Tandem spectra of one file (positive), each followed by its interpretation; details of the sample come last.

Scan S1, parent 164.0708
61.0112 8
75.0267 7
100.0246 8
119.0494 4 C8H7O+ (CH3NO lost)
123.0441 4 C7H7O2+ (C2H3N lost)
136.0760 20 C8H10NO+ (CO lost)
139.9825 6
141.0252 4
141.9792 5
146.0604 13 C9H8NO+ (H2O lost)
147.0442 4 C9H7O2+ (NH3 lost)
149.0483 4
164.0709 100 precursor
-> Ion C9H10NO2+, likely [M+H]+ of C9H9NO2; structure open. It comes off at 1.3 min.
Structure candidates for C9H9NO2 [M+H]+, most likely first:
  O=CNC=Cc1ccc(O)cc1 (5%)
  3-amino-3,5-dihydrochromen-2-one, NC1C=C2CC=CC=C2OC1=O (4%)
  2-methyl-3a,7a-dihydroisoindole-1,3-dione, CN1C(=O)C2C=CC=CC2C1=O (3%)
  not listed (88%)

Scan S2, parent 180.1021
56.9654 11
70.9421 2
71.0861 5 C5H11+
72.9374 2
97.9916 4
109.0762 17
111.9686 2
116.0021 3
116.9722 7
120.0809 100 C8H10N+ (C2H4O2 lost)
121.0649 5 C8H9O+ (C2H5NO lost)
121.0844 4
123.0918 4
180.1025 5 precursor
-> [M+H]+ of C10H13NO2; best candidate, uncertain: Methyl l-phenylalaninate, COC(=O)C(N)Cc1ccccc1. It comes off at 1.3 min.
Structure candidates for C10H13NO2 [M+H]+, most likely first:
  Methyl l-phenylalaninate, COC(=O)C(N)Cc1ccccc1 (61%)
  not listed (39%)

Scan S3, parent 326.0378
57.0587 6
154.1298 7
226.9217 7
232.0293 11 C9H6N5OS+ (C2H6O2S lost)
233.0358 52
234.0430 10
246.0454 29 C10H8N5OS+ (CH4O2S lost)
260.0234 15 C10H6N5O2S+ (CH6OS lost)
261.0315 54 C10H7N5O2S+•
279.9948 9
295.0192 9
296.6779 7
308.0273 96 C11H10N5O2S2+ (H2O lost)
326.0376 100 precursor
-> Likely Urothion, CSc1c(C(O)CO)sc2nc3nc(N)[nH]c(=O)c3nc12 (C11H11N5O3S2, [M+H]+). Likely class: Pteridines and derivatives. It comes off at 1.3 min.
Structure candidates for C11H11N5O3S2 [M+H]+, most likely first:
  Urothion, CSc1c(C(O)CO)sc2nc3nc(N)[nH]c(=O)c3nc12 (76%)
  not listed (24%)

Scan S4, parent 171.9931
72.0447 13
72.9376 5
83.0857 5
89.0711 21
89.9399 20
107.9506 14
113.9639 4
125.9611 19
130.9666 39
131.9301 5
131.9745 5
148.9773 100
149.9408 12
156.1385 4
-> Reads as inorganic or metal-containing ion. It comes off at 1.3 min.

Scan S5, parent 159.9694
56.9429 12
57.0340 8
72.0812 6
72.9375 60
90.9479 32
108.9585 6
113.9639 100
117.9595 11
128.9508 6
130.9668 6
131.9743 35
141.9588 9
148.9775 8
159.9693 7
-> Reads as inorganic or metal-containing ion. It comes off at 1.4 min.

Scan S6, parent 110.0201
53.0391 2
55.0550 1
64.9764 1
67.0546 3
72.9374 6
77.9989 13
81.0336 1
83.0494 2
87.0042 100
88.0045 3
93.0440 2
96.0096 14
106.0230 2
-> Likely magnesium adduct ion: MgC2H4N3O+. A better scan would help confirm this. It comes off at 1.4 min.

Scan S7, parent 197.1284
72.9376 9
74.9927 4
83.0605 9 C4H7N2+
84.0811 39 C5H10N+
113.9637 34
115.9644 5
130.0864 9 C6H12NO2+ (C4H5N lost)
131.9740 11
134.0966 100 C9H12N+ (CH5NO2 lost)
137.0814 5
138.0909 7 C8H12NO+ (C2H5NO lost)
155.9739 5
174.9840 5
197.1293 40 precursor
-> The ion is C10H17N2O2+. A better scan would help confirm this. It comes off at 1.4 min.

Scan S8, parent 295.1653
73.9346 4
86.0968 22 C5H12N+
90.9766 6
120.0810 34 C8H10N+
136.0758 100 C8H10NO+
166.0866 11 C9H12NO2+
295.1652 22 precursor
-> Likely H-Tyr-Leu-OH, CC(C)CC(NC(=O)C(N)Cc1ccc(O)cc1)C(=O)O or a close isomer (C15H22N2O4, [M+H]+). Likely class: Carboxylic acids and derivatives. It comes off at 1.5 min.
Structure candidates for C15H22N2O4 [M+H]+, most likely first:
  H-Tyr-Ile-OH, CCC(C)C(NC(=O)C(N)Cc1ccc(O)cc1)C(=O)O (14%)
  H-Tyr-Leu-OH, CC(C)CC(NC(=O)C(N)Cc1ccc(O)cc1)C(=O)O (13%)
  not listed (73%)

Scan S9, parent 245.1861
67.0505 4
71.0862 7 C5H11+
80.9191 4
81.8720 5
84.0812 38 C5H10N+
85.0391 4 C3H5N2O+
86.0967 100 C5H12N+
111.0003 5
129.1023 36 C6H13N2O+
130.0869 24 C6H12NO2+
147.1134 7 C6H15N2O2+ (C6H10O lost)
173.9287 5
205.8620 5
245.1868 11 precursor
-> Tentatively Leucylleucine, CC(C)CC(N)C(=O)NC(CC(C)C)C(=O)O or a related isomer (C12H24N2O3, [M+H]+). Likely class: Carboxylic acids and derivatives. It comes off at 1.6 min.
Structure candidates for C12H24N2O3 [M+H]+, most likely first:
  Leucylleucine, CC(C)CC(N)C(=O)NC(CC(C)C)C(=O)O (10%)
  Isoleucylisoleucine, CCC(C)C(N)C(=O)NC(C(=O)O)C(C)CC (6%)
  H-Leu-Ile-OH, CCC(C)C(NC(=O)C(N)CC(C)C)C(=O)O (6%)
  H-Ile-Leu-OH, CCC(C)C(N)C(=O)NC(CC(C)C)C(=O)O (3%)
  not listed (75%)

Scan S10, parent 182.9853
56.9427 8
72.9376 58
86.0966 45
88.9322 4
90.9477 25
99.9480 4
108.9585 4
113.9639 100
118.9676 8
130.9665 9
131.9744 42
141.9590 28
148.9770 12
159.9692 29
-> Reads as inorganic or metal-containing ion. It comes off at 1.6 min.

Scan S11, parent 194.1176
58.0657 19 C3H8N+
71.9523 3
76.0858 1
107.0493 4 C7H7O+ (C4H9NO lost)
111.9687 2
135.0443 67 C8H7O2+ (C3H9N lost)
136.0480 2
168.7950 1
170.9725 1
194.1179 100 precursor
-> Tentatively (4-carboxyphenyl)methyl-trimethylazanium, C[N+](C)(C)Cc1ccc(C(=O)O)cc1 or a related isomer (C11H16NO2, [M]+). It comes off at 1.6 min.
Structure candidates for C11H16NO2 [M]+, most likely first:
  (4-carboxyphenyl)methyl-trimethylazanium, C[N+](C)(C)Cc1ccc(C(=O)O)cc1 (48%)
  (3-carboxyphenyl)methyl-trimethylazanium, C[N+](C)(C)Cc1cccc(C(=O)O)c1 (6%)
  not listed (46%)

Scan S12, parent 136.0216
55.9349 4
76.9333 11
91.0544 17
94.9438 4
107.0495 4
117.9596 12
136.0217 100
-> Reads as inorganic or metal-containing ion. A better scan would help confirm this. It comes off at 1.6 min.

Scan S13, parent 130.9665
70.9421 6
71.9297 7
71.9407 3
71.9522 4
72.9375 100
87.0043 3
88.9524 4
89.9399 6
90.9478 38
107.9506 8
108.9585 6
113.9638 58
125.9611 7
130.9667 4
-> Reads as inorganic or metal-containing ion. It comes off at 1.7 min.

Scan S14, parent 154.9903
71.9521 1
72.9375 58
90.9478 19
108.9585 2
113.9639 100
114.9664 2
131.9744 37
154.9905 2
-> Reads as inorganic or metal-containing ion. It comes off at 1.7 min.

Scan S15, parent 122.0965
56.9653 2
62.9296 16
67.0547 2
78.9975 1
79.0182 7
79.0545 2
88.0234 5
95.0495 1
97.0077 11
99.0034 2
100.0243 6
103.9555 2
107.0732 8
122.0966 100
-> Ion formula probably C8H12N+. It comes off at 1.7 min.

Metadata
Source: Rattus norvegicus
MS platform: Q Exactive
Preparation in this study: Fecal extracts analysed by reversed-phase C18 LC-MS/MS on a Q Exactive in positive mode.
Treatment: prebiotic diet
Material: feces
Setting: normal light-dark cycle
Title: ONR Primary - Rat - fecal
Repository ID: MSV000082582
